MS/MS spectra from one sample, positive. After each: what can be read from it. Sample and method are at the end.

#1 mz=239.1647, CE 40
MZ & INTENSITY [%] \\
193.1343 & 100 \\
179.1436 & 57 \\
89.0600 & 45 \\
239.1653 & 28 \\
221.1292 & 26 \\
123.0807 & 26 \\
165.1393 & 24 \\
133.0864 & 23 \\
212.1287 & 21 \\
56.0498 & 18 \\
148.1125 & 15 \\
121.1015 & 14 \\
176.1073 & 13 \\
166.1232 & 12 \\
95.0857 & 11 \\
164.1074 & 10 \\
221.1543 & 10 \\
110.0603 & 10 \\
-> C14H23O3+; most likely C14H22O3 as [M+H]+. No structure assigned. The spectrum may be mixed. Retention 1.5 min.

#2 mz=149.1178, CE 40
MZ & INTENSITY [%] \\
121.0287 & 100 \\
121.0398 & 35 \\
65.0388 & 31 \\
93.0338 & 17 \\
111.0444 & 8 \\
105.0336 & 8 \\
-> Best ion formula, uncertain: C7H17O3+. The spectrum may be mixed. Retention 1.3 min.

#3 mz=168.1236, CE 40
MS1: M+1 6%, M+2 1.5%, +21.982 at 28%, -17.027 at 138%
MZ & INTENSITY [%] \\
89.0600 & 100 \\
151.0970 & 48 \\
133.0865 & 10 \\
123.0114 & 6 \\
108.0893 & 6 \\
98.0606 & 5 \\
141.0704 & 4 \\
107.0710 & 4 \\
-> Tentatively Triethylene glycol, OCCOCCOCCO or a related isomer (C6H14O4, [M+NH4]+). Confidence 0.52. Retention 1.3 min.
Candidates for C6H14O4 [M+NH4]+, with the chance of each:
- Triethylene glycol, OCCOCCOCCO: 49%
- something else: 51%
Fragment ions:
- 89.0600 C4H9O2+ loss of C2H9NO2
- 107.0710 C4H11O3+ loss of C2H7NO
- 133.0865 C6H13O3+ loss of H2O + NH3
- 151.0970 C6H15O4+ loss of NH3

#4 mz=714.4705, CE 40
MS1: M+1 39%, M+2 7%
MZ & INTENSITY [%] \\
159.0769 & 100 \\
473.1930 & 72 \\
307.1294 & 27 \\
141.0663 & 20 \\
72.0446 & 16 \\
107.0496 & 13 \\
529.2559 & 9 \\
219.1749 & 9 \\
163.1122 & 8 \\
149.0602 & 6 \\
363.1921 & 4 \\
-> Likely Antioxidant 697, CC(C)(C)c1cc(CCC(=O)OCCNC(=O)C(=O)NCCOC(=O)CCc2cc(C(C)(C)C)c(O)c(C(C)(C)C)c2)cc(C(C)(C)C)c1O (C40H60N2O8, [M+NH4]+). Confidence 0.87. Retention 1.3 min.
Candidates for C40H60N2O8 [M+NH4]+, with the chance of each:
- Antioxidant 697, CC(C)(C)c1cc(CCC(=O)OCCNC(=O)C(=O)NCCOC(=O)CCc2cc(C(C)(C)C)c(O)c(C(C)(C)C)c2)cc(C(C)(C)C)c1O: 87%
- something else: 13%
Fragment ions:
- 72.0446 C3H6NO+
- 107.0496 C7H7O+ hydroxybenzyl
- 141.0663 C6H9N2O2+
- 149.0602 C9H9O2+
- 159.0769 C6H11N2O3+
- 163.1122 C11H15O+
- 219.1749 C15H23O+
- 307.1294 C15H19N2O5+
- 363.1921 C19H27N2O5+
- 473.1930 C24H29N2O8+
- 529.2559 C28H37N2O8+

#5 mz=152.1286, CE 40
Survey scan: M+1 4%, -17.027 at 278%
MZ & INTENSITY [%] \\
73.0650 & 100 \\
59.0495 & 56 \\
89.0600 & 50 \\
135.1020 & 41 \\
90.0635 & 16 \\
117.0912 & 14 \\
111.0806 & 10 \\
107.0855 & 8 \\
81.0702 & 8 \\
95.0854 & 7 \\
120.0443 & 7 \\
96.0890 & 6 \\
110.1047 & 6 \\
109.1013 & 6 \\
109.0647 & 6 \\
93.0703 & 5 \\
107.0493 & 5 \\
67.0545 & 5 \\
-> Likely 2-(2-Ethoxyethoxy)ethanol, CCOCCOCCO (C6H14O3, [M+NH4]+). Class: Organooxygen compounds. A better scan would help confirm this. Confidence 0.76. Retention 1.5 min.
Candidates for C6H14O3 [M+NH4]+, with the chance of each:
- 2-(2-Ethoxyethoxy)ethanol, CCOCCOCCO: 76%
- something else: 24%
Fragment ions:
- 59.0495 C3H7O+ loss of C3H11NO2
- 67.0545 C5H7+ loss of CH11NO3
- 73.0650 C4H9O+ loss of C2H9NO2
- 81.0702 C6H9+ loss of H9NO3
- 89.0600 C4H9O2+ loss of C2H9NO
- 117.0912 C6H13O2+ loss of H2O + NH3
- 135.1020 C6H15O3+ loss of NH3

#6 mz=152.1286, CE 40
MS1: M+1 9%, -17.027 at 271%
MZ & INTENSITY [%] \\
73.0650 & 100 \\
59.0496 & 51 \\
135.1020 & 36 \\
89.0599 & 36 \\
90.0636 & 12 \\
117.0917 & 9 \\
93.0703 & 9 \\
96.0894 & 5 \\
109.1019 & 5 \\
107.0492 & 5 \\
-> Tentatively 2-(2-Ethoxyethoxy)ethanol, CCOCCOCCO or a related isomer (C6H14O3, [M+NH4]+). Class: Organooxygen compounds. Confidence 0.52. Retention 1.3 min.
Candidates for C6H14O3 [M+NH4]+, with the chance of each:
- 2-(2-Ethoxyethoxy)ethanol, CCOCCOCCO: 47%
- something else: 53%
Fragment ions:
- 59.0496 C3H7O+ loss of C3H11NO2
- 73.0650 C4H9O+ loss of C2H9NO2
- 89.0599 C4H9O2+ loss of C2H9NO
- 117.0917 C6H13O2+ loss of H2O + NH3
- 135.1020 C6H15O3+ loss of NH3

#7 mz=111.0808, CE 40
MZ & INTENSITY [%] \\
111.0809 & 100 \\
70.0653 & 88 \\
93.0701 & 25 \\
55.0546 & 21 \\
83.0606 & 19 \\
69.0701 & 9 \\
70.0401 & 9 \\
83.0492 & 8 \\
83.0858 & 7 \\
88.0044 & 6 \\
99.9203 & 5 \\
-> By mass alone: 93.0701 C7H9+, 83.0858 C6H11+, 83.0606 C4H7N2+, 83.0492 C5H7O+, 70.0653 C4H8N+, 70.0401 C2H4N3+, 69.0701 C5H9+, 55.0546 C4H7+. Possible markers: 70.0653 (proline immonium). The spectrum may be mixed. Retention 1.5 min.

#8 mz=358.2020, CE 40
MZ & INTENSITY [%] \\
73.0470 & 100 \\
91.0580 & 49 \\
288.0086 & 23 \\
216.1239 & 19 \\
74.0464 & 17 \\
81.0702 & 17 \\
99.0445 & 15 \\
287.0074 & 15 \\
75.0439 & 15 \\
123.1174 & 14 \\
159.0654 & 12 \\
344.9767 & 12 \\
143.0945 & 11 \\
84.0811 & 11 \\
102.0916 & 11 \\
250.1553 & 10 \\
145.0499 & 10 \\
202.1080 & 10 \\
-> Best ion formula, uncertain: C21H28NO4+. This spectrum alone may not be enough to confirm it. The spectrum may be mixed. Retention 1.4 min.

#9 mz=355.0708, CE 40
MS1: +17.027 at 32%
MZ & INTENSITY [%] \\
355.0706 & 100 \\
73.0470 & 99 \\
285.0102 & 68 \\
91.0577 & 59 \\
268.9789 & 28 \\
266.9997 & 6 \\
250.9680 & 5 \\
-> Likely siloxane background ion. Confidence 0.95. Retention 1.5 min.

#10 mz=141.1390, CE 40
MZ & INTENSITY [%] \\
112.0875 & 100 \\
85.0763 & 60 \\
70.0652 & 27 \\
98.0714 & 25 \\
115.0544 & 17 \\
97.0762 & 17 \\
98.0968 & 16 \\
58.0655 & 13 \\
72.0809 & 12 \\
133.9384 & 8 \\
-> C8H17N2+; most likely C8H16N2 as [M+H]+. No structure assigned. Confidence 0.79. The spectrum may be mixed. Retention 1.3 min.
Fragment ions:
- 58.0655 C3H8N+ loss of C5H9N
- 70.0652 C4H8N+ loss of C4H9N
- 72.0809 C4H10N+ loss of C4H7N
- 85.0763 C4H9N2+ loss of C4H8
- 97.0762 C5H9N2+ loss of C3H8
- 98.0968 C6H12N+ loss of C2H5N

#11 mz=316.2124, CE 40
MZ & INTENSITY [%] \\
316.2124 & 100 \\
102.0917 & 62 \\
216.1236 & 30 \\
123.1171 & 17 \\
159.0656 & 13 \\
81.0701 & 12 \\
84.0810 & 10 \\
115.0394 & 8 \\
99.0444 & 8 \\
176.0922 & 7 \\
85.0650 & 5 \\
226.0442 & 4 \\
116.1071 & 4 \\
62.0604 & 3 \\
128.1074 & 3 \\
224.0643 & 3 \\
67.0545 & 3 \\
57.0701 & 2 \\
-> Tentatively COC(=O)CCC(=O)OCCN1C(C)(C)CC(O)CC1(C)C or a related isomer (C16H29NO5, [M+H]+). Confidence 0.52. Retention 1.4 min.
Candidates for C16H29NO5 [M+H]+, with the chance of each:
- COC(=O)CCC(=O)OCCN1C(C)(C)CC(O)CC1(C)C: 32%
- C=C(CC(=O)OC)OOCCN1C(C)(C)CC(O)CC1(C)C: 6%
- COC(=O)CCC(=O)OCCN1C(C)(C)CCC(O)C1(C)C: 5%
- COC(=O)CCC(=O)OC1CC(C)(C)N(CCO)C(C)(C)C1 (in silico): 3%
- something else: 54%
Fragment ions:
- 57.0701 C4H9+
- 62.0604 C2H8NO+
- 67.0545 C5H7+
- 81.0701 C6H9+
- 84.0810 C5H10N+
- 85.0650 C5H9O+
- 99.0444 C5H7O2+
- 102.0917 C5H12NO+
- 115.0394 C5H7O3+
- 116.1071 C6H14NO+
- 123.1171 C9H15+
- 128.1074 C7H14NO+
- 159.0656 C7H11O4+
- 176.0922 C7H14NO4+
- 216.1236 C10H18NO4+
- 316.2124 C16H30NO5+ (precursor)

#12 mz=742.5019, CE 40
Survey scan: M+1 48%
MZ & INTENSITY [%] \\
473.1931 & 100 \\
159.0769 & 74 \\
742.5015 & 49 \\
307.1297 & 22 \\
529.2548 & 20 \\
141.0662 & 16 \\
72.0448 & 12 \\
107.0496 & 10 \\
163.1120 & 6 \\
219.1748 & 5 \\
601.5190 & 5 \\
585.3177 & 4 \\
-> Best ion formula, uncertain: C42H68N3O8+. Confidence 0.66. Retention 1.3 min.
Fragment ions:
- 72.0448 C3H6NO+
- 107.0496 C7H7O+
- 141.0662 C6H9N2O2+
- 159.0769 C6H11N2O3+
- 163.1120 C11H15O+
- 219.1748 C15H23O+
- 307.1297 C15H19N2O5+
- 473.1931 C24H29N2O8+
- 529.2548 C28H37N2O8+
- 585.3177 C32H45N2O8+
- 742.5015 C42H68N3O8+ (precursor)

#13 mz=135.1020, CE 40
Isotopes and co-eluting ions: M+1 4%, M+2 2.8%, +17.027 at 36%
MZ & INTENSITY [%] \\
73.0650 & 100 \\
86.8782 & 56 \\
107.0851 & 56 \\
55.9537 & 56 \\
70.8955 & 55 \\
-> C6H15O3+; most likely C6H14O3 as [M+H]+. No structure assigned. Retention 1.3 min.

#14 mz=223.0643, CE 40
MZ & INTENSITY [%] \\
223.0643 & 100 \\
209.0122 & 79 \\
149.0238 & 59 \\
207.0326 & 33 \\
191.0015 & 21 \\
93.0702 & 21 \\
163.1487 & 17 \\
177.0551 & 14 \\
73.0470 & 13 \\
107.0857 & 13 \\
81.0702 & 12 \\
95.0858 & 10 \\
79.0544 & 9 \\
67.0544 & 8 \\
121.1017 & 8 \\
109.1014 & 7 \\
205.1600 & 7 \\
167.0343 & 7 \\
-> By mass alone: 107.0857 C8H11+, 95.0858 C7H11+, 93.0702 C7H9+, 81.0702 C6H9+, 79.0544 C6H7+, 67.0544 C5H7+. The spectrum may be mixed. Retention 1.3 min.

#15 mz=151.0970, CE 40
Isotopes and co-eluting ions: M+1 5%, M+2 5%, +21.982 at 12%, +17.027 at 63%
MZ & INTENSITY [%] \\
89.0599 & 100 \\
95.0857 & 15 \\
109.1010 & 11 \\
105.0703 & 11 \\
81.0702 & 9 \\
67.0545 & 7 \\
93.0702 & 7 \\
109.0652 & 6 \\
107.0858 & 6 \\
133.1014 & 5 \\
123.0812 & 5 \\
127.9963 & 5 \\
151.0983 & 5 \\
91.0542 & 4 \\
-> Tentatively Triethylene glycol, OCCOCCOCCO or a related isomer (C6H14O4, [M+H]+). Confidence 0.52. Retention 1.3 min.
Candidates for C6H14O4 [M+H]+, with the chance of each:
- Triethylene glycol, OCCOCCOCCO: 46%
- something else: 54%
Fragment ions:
- 67.0545 C5H7+ loss of CH8O4
- 89.0599 C4H9O2+ loss of C2H6O2
- 151.0983 C6H15O4+ (precursor)

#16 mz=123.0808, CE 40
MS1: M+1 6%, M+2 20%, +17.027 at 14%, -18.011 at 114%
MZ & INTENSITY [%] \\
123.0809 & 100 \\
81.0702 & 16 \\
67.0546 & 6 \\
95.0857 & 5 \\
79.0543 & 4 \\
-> C8H11O+; most likely C8H10O as [M+H]+. No structure assigned. Confidence 0.88. Retention 1.3 min.
Candidates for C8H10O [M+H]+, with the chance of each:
- 2-Phenylethanol, OCCc1ccccc1: 20%
- 2-Methylbenzyl alcohol, Cc1ccccc1CO: 4%
- 2,6-Xylenol, Cc1cccc(C)c1O: 4%
- 1-Phenylethanol, CC(O)c1ccccc1: 3%
- something else: 69%
Fragment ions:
- 67.0546 C5H7+ loss of C3H4O
- 79.0543 C6H7+ loss of C2H4O
- 81.0702 C6H9+ loss of C2H2O
- 95.0857 C7H11+ loss of CO
- 123.0809 C8H11O+ (precursor)

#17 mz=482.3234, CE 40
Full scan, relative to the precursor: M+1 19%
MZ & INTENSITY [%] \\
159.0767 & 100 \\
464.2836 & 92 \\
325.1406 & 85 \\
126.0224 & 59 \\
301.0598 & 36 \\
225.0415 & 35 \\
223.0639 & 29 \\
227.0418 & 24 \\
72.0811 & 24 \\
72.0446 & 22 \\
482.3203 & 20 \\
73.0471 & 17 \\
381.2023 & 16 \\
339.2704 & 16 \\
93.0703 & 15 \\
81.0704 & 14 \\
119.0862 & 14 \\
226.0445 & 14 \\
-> By mass alone: 159.0767 C6H11N2O3+, 119.0862 C9H11+, 93.0703 C7H9+, 81.0704 C6H9+, 72.0811 C4H10N+, 72.0446 C3H6NO+. Retention 1.4 min.

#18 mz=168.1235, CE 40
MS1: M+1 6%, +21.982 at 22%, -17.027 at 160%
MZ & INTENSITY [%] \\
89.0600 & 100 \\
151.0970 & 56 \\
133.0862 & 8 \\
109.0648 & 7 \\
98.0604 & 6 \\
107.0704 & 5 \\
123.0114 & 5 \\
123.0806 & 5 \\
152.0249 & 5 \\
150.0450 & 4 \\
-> Tentatively Triethylene glycol, OCCOCCOCCO or a related isomer (C6H14O4, [M+NH4]+). Class: Organooxygen compounds. Confidence 0.52. Retention 1.5 min.
Candidates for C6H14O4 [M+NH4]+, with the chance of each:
- Triethylene glycol, OCCOCCOCCO: 48%
- something else: 52%
Fragment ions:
- 89.0600 C4H9O2+ loss of C2H9NO2
- 107.0704 C4H11O3+ loss of C2H7NO
- 133.0862 C6H13O3+ loss of H2O + NH3
- 151.0970 C6H15O4+ loss of NH3

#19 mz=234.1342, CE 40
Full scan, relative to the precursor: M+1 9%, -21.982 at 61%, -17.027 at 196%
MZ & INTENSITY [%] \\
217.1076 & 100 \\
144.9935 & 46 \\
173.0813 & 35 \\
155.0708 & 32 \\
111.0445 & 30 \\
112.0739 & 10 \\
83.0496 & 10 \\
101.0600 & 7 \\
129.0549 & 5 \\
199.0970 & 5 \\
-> [M+NH4]+ of C10H16O5; probably Lactone G (AA-DEG), O=C1CCCCC(=O)OCCOCCO1 or a near isomer. Confidence 0.80. Retention 1.3 min.
Candidates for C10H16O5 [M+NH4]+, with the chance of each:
- Lactone G (AA-DEG), O=C1CCCCC(=O)OCCOCCO1: 41%
- something else: 59%
Fragment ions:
- 83.0496 C5H7O+
- 101.0600 C5H9O2+
- 111.0445 C6H7O2+
- 129.0549 C6H9O3+
- 155.0708 C8H11O3+ loss of C2H9NO2
- 173.0813 C8H13O4+ loss of C2H7NO
- 199.0970 C10H15O4+ loss of H2O + NH3
- 217.1076 C10H17O5+ loss of NH3

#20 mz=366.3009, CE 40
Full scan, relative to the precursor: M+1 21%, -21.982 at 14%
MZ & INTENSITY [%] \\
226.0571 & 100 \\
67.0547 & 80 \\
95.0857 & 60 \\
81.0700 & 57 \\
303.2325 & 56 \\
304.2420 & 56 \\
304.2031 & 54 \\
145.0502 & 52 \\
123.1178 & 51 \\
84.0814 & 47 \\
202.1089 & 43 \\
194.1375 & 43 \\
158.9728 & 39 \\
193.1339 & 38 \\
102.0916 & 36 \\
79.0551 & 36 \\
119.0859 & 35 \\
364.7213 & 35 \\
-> Composition C22H40NO3+; not identified further. Confidence 0.90. Retention 1.2 min.
Fragment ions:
- 67.0547 C5H7+
- 79.0551 C6H7+
- 81.0700 C6H9+
- 84.0814 C5H10N+
- 95.0857 C7H11+
- 102.0916 C5H12NO+
- 119.0859 C9H11+
- 123.1178 C9H15+
- 303.2325 C20H31O2+ loss of C2H9NO

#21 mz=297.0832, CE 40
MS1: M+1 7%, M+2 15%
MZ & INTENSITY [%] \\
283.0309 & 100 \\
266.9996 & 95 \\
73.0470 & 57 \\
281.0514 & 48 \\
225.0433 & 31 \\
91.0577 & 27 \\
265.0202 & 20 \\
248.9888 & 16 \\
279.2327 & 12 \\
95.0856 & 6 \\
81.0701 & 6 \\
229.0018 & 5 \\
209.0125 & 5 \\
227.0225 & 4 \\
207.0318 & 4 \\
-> By mass alone: 95.0856 C7H11+, 81.0701 C6H9+. Retention 1.3 min.

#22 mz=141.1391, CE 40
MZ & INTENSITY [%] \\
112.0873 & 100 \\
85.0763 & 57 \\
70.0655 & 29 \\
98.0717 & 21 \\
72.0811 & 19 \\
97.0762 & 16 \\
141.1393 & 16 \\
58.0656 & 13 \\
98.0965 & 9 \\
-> C8H17N2+; most likely C8H16N2 as [M+H]+. No structure assigned. Confidence 0.80. The spectrum may be mixed. Retention 1.5 min.
Fragment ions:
- 58.0656 C3H8N+ loss of C5H9N
- 70.0655 C4H8N+ loss of C4H9N
- 72.0811 C4H10N+ loss of C4H7N
- 85.0763 C4H9N2+ loss of C4H8
- 97.0762 C5H9N2+ loss of C3H8
- 98.0965 C6H12N+ loss of C2H5N
- 141.1393 C8H17N2+ (precursor)

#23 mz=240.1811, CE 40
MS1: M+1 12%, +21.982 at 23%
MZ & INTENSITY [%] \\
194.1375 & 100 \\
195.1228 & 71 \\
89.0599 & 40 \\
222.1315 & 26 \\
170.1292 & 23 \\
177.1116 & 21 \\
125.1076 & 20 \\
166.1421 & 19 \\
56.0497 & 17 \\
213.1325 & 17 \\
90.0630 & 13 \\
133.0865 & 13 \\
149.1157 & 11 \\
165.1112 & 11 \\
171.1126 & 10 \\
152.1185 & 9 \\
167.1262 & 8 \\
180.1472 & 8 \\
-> Best ion formula, uncertain: C10H26NO5+. This spectrum alone may not be enough to confirm it. Retention 1.2 min.

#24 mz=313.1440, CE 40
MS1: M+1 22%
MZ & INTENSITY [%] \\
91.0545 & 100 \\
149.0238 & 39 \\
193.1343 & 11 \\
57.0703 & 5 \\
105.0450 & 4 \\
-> [M+H]+ of C19H20O4; probably Benzyl butyl phthalate, CCCCOC(=O)c1ccccc1C(=O)OCc1ccccc1 or a near isomer. Class: Benzene and substituted derivatives. Confidence 0.83. Retention 1.3 min.
Candidates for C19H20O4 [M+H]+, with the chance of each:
- Benzyl butyl phthalate, CCCCOC(=O)c1ccccc1C(=O)OCc1ccccc1: 83%
- something else: 17%
Fragment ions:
- 57.0703 C4H9+
- 91.0545 C7H7+
- 149.0238 C8H5O3+

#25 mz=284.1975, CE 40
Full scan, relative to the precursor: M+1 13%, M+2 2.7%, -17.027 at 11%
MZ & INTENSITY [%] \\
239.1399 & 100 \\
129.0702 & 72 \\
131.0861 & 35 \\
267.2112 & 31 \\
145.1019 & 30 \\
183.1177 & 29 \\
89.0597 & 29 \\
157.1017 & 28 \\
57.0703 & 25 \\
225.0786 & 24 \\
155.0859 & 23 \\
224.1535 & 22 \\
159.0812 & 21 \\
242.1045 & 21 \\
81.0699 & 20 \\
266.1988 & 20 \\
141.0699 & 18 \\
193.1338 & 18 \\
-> Best ion formula, uncertain: C14H26N3O3+. This spectrum alone may not be enough to confirm it. Confidence 0.61. Retention 1.3 min.
Fragment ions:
- 57.0703 C4H9+
- 81.0699 C6H9+
- 129.0702 C10H9+
- 131.0861 C10H11+
- 141.0699 C11H9+
- 145.1019 C11H13+
- 155.0859 C12H11+
- 157.1017 C12H13+
- 159.0812 C11H11O+
- 193.1338 C11H17N2O+ loss of C3H9NO2
- 239.1399 C12H19N2O3+ loss of C2H7N

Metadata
Acquired on: Thermo Q Exactive HF-X Orbitrap
Preparation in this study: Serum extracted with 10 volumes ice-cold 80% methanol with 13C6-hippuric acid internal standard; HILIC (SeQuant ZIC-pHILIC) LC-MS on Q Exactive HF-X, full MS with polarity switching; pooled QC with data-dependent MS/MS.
Method: positive ion data-dependent MS/MS
Run type: pooled QC
Sample: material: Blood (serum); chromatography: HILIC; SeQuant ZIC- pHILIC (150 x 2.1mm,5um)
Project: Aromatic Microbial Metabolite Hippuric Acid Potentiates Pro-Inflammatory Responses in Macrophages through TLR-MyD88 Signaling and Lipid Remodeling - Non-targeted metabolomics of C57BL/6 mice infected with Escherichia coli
